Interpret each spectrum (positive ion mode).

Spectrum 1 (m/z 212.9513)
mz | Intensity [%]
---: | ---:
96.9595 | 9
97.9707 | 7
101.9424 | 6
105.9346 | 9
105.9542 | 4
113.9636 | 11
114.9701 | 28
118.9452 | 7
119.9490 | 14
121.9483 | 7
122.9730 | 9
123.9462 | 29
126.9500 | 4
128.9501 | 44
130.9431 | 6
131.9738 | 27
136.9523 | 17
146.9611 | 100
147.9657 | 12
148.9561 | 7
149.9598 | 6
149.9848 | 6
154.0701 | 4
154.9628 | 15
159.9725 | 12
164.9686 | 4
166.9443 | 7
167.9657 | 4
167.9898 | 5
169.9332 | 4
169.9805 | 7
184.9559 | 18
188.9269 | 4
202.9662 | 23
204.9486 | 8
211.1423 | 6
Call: Likely inorganic or metal-containing ion. Elutes at 77 s.

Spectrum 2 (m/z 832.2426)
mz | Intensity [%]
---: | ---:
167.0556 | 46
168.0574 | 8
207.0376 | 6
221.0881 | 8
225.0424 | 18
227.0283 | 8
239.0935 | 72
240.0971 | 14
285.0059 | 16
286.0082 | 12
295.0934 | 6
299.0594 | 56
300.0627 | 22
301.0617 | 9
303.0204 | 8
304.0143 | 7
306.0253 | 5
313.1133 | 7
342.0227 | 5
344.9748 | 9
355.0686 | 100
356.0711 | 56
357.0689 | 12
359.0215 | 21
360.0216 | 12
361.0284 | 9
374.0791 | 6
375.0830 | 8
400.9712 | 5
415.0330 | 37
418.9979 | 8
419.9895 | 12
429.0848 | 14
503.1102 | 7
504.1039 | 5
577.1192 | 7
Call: Likely siloxane background ion. Elutes at 770 s.

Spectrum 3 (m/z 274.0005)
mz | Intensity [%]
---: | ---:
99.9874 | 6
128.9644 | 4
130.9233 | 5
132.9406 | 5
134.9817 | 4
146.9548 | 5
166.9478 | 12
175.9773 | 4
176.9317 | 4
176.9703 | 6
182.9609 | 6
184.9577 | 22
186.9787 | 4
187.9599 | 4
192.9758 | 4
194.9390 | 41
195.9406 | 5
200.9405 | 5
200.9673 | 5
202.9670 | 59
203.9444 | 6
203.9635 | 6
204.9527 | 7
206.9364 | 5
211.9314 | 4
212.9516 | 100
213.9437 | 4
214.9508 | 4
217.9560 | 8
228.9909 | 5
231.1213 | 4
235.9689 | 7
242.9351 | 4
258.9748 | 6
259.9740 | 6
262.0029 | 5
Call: Likely inorganic or metal-containing ion. Elutes at 32 s.

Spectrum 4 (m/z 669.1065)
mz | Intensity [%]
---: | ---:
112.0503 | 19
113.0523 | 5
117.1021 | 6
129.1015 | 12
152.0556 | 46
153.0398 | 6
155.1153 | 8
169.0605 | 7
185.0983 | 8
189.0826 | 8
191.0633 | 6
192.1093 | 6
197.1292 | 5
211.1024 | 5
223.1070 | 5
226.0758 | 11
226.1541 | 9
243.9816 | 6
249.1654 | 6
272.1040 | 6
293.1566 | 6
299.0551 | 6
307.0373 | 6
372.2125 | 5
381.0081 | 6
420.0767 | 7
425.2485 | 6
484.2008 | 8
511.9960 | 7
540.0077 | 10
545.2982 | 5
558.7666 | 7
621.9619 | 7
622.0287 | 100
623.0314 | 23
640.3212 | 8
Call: Best ion formula, uncertain: C19H27N8O15P2+. Some main peaks are unassigned, so the spectrum may be mixed. Elutes at 269 s.

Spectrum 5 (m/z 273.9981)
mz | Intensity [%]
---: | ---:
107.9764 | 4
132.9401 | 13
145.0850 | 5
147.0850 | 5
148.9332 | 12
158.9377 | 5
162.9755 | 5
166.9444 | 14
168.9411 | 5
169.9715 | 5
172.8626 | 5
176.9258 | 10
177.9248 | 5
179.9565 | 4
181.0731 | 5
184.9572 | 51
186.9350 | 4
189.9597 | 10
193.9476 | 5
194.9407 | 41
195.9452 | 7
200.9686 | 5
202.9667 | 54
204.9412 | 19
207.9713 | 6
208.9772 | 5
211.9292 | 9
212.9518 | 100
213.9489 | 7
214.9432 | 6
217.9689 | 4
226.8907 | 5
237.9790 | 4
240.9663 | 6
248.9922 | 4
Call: Likely inorganic or metal-containing ion. Elutes at 128 s.

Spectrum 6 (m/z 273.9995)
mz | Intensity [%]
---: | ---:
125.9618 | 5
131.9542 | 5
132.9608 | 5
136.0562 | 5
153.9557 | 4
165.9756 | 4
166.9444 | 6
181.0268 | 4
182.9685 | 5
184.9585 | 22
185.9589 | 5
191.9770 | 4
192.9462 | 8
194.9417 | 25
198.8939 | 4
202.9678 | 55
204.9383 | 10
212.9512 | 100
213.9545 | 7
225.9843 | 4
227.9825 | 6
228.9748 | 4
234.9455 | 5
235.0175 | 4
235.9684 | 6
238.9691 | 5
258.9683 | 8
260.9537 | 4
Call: Likely inorganic or metal-containing ion. Elutes at 172 s.

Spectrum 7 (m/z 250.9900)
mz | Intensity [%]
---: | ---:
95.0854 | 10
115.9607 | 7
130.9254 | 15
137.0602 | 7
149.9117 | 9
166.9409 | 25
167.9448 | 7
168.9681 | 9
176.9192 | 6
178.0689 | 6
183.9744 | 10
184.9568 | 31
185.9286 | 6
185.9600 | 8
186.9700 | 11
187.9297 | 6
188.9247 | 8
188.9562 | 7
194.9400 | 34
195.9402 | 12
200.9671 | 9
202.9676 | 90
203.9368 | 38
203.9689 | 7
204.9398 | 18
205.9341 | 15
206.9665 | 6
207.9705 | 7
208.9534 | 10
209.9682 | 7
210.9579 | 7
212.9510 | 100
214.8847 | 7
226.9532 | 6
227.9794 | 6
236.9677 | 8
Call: Likely inorganic or metal-containing ion. Elutes at 75 s.

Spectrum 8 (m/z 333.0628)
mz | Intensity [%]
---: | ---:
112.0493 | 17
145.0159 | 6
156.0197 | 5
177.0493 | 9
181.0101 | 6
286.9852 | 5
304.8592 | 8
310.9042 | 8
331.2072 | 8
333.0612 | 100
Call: Likely Sulfadimethoxine, COc1cc(NS(=O)(=O)c2ccc(N)cc2)nc(OC)n1 (C12H14N4O4S, [M+Na]+). Another ion of the same compound would help confirm this. Elutes at 361 s.
Peak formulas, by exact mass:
112.0493 C4H6N3O+
156.0197 C3H7N3NaOS+
177.0493 C6H8N3NaO2+•
333.0612 C12H14N4NaO4S+ precursor

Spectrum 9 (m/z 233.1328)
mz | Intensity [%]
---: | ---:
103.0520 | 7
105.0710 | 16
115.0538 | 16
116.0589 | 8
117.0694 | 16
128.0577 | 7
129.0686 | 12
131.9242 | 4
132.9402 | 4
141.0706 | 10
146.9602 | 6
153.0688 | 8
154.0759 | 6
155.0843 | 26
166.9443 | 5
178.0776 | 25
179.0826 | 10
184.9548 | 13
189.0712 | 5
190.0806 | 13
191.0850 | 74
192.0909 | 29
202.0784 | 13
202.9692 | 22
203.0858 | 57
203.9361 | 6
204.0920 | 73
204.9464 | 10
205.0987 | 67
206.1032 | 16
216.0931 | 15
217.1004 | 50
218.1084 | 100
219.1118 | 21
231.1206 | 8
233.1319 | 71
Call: The ion is C18H17+. A better scan would help confirm this. Elutes at 337 s.
Peak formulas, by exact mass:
115.0538 C9H7+
117.0694 C9H9+
129.0686 C10H9+
153.0688 C12H9+ (loss of C6H8)
155.0843 C12H11+ (loss of C6H6)
178.0776 C14H10+•
191.0850 C15H11+ (loss of C3H6)
204.0920 C16H12+•
217.1004 C17H13+ (loss of CH4)
218.1084 C17H14+•
233.1319 C18H17+ precursor

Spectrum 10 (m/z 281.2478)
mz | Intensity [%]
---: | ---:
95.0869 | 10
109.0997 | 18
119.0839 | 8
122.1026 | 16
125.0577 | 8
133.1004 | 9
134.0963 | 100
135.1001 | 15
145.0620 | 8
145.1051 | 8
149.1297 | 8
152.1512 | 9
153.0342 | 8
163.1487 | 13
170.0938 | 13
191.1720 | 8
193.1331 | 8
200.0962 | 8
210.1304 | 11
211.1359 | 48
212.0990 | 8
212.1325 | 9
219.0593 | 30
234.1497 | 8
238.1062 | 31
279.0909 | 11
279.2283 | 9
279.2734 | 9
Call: No annotation. Elutes at 589 s.

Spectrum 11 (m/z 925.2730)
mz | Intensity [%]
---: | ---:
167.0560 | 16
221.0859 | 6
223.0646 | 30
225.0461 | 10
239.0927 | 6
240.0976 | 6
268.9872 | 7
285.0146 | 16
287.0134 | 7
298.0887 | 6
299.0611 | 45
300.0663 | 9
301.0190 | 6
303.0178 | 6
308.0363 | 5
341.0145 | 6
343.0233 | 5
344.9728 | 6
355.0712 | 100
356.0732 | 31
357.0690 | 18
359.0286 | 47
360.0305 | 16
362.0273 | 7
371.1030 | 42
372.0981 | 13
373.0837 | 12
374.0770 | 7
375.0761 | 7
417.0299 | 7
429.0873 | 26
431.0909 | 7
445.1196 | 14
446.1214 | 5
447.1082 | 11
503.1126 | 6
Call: Likely siloxane background ion. Elutes at 745 s.

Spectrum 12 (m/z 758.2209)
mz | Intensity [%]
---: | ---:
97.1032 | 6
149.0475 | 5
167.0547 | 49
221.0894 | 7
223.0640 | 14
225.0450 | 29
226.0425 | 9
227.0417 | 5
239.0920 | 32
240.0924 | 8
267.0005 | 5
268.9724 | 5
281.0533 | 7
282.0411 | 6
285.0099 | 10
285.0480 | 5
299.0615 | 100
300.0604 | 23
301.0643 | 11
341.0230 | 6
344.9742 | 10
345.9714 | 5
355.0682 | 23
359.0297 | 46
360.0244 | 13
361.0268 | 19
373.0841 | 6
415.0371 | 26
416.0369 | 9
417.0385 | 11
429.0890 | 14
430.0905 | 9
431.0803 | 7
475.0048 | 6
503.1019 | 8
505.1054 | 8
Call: Likely siloxane background ion. Elutes at 595 s.

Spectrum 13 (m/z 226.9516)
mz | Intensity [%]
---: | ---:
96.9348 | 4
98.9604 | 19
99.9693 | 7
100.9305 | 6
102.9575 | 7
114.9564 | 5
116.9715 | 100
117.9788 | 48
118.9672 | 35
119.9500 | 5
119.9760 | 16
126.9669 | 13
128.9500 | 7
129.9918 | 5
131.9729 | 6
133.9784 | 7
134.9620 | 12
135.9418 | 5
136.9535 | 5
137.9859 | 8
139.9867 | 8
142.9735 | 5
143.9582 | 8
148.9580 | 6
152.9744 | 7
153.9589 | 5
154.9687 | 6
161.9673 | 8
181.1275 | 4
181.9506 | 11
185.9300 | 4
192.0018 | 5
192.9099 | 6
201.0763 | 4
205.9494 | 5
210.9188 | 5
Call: Likely inorganic or metal-containing ion. Elutes at 788 s.

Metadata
Mass spectrometer: maXis
Study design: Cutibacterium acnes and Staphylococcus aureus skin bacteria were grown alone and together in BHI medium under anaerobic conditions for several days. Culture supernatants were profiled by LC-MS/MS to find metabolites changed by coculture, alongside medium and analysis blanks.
Run type: standard
Extract: methanol (100%)
Dataset: C.acnes and S.aureus BHI coculture
Accession: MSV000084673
